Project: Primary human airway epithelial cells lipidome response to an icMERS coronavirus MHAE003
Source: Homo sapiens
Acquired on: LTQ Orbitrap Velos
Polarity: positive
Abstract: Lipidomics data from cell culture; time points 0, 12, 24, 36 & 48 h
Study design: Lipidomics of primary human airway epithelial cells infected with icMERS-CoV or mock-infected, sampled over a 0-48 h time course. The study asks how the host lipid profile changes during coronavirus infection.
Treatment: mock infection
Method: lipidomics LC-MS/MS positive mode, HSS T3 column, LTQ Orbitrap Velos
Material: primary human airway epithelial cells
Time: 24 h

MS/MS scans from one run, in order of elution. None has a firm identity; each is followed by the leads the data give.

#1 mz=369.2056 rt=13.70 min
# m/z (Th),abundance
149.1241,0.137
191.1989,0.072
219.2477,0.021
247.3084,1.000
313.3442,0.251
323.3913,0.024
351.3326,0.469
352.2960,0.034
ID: Ion formula C23H29O4+; adduct and structure open. This scan alone may not settle the call. Some main peaks are unassigned, so the spectrum may be mixed.

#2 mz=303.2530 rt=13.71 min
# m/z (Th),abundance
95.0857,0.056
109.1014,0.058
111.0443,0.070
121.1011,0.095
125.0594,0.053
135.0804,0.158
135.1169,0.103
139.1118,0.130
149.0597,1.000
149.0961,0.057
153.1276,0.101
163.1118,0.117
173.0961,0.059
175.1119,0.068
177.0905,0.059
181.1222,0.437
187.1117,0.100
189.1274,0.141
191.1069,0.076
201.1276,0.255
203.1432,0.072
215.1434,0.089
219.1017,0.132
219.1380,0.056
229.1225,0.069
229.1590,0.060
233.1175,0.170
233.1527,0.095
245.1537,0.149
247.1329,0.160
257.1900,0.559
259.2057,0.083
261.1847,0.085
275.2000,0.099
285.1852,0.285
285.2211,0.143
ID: Best ion formula, uncertain: C17H35O4+. This scan alone may not settle the call.

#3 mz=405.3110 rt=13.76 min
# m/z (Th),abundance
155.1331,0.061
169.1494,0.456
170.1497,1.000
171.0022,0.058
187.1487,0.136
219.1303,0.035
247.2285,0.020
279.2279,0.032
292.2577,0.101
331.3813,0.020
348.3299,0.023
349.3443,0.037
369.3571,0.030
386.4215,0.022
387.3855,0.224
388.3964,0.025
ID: Best ion formula, uncertain: C24H41N2O3+. This scan alone may not settle the call. Some main peaks are unassigned, so the spectrum may be mixed.

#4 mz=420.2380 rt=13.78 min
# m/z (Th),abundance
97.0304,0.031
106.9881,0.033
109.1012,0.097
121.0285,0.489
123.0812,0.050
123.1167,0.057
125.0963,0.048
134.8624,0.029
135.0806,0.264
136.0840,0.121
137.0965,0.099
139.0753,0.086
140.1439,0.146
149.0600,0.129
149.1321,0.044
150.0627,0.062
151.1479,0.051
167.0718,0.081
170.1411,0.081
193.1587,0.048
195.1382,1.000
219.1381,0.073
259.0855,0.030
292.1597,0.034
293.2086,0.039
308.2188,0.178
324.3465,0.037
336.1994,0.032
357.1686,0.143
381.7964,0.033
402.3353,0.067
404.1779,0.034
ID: Low-mass fragments fit 151.1479 C11H19+, 140.1439 C9H18N+, 123.1167 C9H15+, 109.1012 C8H13+.

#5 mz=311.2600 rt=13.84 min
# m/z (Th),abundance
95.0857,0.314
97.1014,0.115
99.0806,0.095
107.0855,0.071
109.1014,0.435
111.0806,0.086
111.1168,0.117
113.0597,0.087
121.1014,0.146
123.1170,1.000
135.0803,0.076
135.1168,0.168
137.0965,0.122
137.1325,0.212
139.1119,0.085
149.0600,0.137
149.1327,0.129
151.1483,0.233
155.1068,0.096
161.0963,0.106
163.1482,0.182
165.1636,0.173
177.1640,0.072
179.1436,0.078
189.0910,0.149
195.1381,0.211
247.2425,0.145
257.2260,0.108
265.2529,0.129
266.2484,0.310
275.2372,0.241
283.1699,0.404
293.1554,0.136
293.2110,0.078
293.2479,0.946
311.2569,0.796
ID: Best ion formula, uncertain: C19H35O3+.
Annotated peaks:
  95.0857 C7H11+
  97.1014 C7H13+
  99.0806 C6H11O+
  107.0855 C8H11+
  109.1014 C8H13+
  111.0806 C7H11O+
  111.1168 C8H15+
  113.0597 C6H9O2+
  121.1014 C9H13+
  123.1170 C9H15+
  135.0803 C9H11O+
  135.1168 C10H15+
  137.0965 C9H13O+
  137.1325 C10H17+
  139.1119 C9H15O+
  149.1327 C11H17+
  151.1483 C11H19+
  155.1068 C9H15O2+
  161.0963 C11H13O+
  163.1482 C12H19+
  165.1636 C12H21+
  177.1640 C13H21+
  179.1436 C12H19O+
  195.1381 C12H19O2+
  247.2425 C18H31+ (loss of CH2O2 + H2O)
  257.2260 C19H29+ (loss of 3 H2O)
  265.2529 C18H33O+ (loss of CH2O2)
  275.2372 C19H31O+ (loss of 2 H2O)
  293.2479 C19H33O2+ (loss of H2O)
  311.2569 precursor

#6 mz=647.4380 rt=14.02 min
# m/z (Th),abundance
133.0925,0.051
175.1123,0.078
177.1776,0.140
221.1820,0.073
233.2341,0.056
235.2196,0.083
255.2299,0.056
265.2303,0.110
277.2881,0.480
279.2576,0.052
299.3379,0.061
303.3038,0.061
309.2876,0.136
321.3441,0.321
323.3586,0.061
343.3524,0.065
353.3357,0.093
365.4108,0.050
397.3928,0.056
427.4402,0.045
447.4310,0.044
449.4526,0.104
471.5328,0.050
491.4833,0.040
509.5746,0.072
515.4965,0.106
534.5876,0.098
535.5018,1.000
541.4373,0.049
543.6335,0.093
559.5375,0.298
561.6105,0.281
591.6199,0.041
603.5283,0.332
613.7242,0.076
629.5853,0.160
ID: Ion formula C34H63O11+; adduct and structure open. This scan alone may not settle the call. Some main peaks are unassigned, so the spectrum may be mixed.

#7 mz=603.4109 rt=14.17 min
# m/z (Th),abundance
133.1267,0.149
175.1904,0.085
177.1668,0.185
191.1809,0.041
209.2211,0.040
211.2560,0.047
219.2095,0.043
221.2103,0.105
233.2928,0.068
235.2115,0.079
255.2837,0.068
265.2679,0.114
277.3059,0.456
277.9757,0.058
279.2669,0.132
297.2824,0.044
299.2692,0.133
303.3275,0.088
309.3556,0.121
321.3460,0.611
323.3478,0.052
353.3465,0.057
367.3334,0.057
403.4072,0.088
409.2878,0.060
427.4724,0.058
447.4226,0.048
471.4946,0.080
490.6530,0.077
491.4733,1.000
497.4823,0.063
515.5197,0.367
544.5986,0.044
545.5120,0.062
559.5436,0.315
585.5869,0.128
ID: Best ion formula, uncertain: C32H59O10+. This scan alone may not settle the call. Some main peaks are unassigned, so the spectrum may be mixed.

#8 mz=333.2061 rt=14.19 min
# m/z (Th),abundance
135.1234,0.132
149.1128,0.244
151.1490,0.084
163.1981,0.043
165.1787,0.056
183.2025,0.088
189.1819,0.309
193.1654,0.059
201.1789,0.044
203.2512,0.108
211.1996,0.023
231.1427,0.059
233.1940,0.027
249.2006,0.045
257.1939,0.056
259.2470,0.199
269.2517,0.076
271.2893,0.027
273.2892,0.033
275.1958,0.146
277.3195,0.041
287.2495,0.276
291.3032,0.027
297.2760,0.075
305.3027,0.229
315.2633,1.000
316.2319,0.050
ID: Ion formula C20H29O4+; adduct and structure open. This scan alone may not settle the call. Some main peaks are unassigned, so the spectrum may be mixed.

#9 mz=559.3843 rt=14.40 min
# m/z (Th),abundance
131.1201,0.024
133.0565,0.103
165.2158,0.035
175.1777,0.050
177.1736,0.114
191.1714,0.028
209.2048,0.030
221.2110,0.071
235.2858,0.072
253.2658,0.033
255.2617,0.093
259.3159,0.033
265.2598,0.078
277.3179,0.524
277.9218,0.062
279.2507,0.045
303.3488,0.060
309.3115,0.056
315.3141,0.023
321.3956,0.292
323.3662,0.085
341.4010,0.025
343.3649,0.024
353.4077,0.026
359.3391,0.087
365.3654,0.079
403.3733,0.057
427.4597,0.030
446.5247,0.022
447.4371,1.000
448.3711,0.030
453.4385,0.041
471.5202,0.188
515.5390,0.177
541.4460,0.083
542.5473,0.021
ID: Ion formula C30H55O9+; adduct and structure open. This scan alone may not settle the call. Some main peaks are unassigned, so the spectrum may be mixed.

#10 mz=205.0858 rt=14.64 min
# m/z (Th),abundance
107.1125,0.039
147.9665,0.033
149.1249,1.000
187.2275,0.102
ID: Best ion formula, uncertain: C12H13O3+. Some main peaks are unassigned, so the spectrum may be mixed.

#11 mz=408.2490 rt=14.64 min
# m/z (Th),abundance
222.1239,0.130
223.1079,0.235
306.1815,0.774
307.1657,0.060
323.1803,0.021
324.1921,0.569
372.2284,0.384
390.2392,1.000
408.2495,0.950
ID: Best ion formula, uncertain: C21H34N3O5+.
Annotated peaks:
  222.1239 C11H16N3O2+
  223.1079 C11H15N2O3+
  306.1815 C16H24N3O3+
  307.1657 C16H23N2O4+
  324.1921 C16H26N3O4+ (loss of C5H8O)
  372.2284 C21H30N3O3+ (loss of 2 H2O)
  390.2392 C21H32N3O4+ (loss of H2O)
  408.2495 precursor

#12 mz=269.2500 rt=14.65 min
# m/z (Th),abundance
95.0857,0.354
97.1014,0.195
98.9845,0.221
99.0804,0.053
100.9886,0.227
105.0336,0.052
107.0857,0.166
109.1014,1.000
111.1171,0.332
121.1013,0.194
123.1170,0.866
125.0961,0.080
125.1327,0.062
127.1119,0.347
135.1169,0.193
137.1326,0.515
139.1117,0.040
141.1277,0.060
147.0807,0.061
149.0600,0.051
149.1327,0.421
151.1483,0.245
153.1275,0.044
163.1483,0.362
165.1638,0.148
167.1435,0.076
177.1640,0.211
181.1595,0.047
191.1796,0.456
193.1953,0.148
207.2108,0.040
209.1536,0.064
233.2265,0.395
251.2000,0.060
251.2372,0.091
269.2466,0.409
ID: Not annotated.

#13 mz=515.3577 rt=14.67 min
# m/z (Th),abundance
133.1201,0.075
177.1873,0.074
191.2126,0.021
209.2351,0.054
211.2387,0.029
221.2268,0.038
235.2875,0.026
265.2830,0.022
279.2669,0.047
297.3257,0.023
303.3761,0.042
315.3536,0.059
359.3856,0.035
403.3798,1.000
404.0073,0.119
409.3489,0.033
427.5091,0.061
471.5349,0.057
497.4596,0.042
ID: Ion formula C28H51O8+; adduct and structure open. This scan alone may not settle the call.

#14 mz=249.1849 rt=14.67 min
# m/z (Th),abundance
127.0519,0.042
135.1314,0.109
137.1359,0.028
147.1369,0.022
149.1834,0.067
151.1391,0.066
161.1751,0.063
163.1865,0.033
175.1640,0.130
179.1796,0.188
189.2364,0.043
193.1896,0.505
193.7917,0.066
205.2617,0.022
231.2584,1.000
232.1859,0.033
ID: Ion formula C16H25O2+; adduct and structure open. This scan alone may not settle the call. Some main peaks are unassigned, so the spectrum may be mixed.

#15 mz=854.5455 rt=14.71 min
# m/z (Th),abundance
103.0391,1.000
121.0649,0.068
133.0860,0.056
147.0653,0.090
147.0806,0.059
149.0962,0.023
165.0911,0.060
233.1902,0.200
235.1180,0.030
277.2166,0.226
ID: Tentatively CCCCCCCCc1ccc(OCCOCCOCCOCCOCCOCCOCCOCCOCCOCCOCCOCCOCCOCC(=O)O)cc1 or a related isomer (C42H76O16, [M+NH4]+).
Annotated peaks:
  103.0391 C4H7O3+
  121.0649 C8H9O+
  133.0860 C6H13O3+
  147.0653 C6H11O4+
  147.0806 C10H11O+
  165.0911 C10H13O2+
  233.1902 C16H25O+
  277.2166 C18H29O2+
Possible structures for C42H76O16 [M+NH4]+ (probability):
  0.30 CCCCCCCCc1ccc(OCCOCCOCCOCCOCCOCCOCCOCCOCCOCCOCCOCCOCCOCC(=O)O)cc1
  0.12 CC(C)(C)CC(C)(C)c1ccc(OCCOCCOCCOCCOCCOCCOCCOCCOCCOCCOCCOCCOCCOCC(=O)O)cc1 (in silico)
  0.58 other

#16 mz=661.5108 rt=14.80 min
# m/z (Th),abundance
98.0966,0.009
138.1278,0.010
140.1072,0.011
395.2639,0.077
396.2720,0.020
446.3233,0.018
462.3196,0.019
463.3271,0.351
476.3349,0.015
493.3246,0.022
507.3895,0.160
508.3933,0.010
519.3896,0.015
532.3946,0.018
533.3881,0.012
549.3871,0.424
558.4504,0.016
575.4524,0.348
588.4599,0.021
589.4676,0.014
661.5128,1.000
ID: Reads as inorganic or metal-containing ion. This scan alone may not settle the call.
